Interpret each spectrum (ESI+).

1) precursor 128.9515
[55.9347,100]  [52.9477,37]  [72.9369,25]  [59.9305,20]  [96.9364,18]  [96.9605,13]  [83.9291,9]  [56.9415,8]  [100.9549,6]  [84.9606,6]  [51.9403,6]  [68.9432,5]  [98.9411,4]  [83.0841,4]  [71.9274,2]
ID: Reads as inorganic or metal-containing ion.

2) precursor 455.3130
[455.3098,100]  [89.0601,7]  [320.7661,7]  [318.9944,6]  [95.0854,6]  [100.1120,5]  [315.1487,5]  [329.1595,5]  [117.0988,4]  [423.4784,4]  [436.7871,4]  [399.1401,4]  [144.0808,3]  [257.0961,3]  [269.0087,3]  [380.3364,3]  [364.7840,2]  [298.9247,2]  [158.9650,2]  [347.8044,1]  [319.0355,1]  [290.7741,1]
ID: Small ions: 144.0808 C10H10N+, 100.1120 C6H14N+, 95.0854 C7H11+, 89.0601 C4H9O2+.

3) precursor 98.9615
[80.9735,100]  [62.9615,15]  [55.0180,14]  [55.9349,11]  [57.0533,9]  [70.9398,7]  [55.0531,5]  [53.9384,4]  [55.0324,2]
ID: Reads as inorganic or metal-containing ion.

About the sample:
Species: Homo sapiens
Acquired on: 6545 Q-TOF LC/MS
Study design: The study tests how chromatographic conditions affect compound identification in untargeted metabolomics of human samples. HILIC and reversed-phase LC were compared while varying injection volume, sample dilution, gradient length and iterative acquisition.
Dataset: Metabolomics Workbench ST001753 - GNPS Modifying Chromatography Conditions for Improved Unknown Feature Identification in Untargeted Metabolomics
Keywords: GNPS
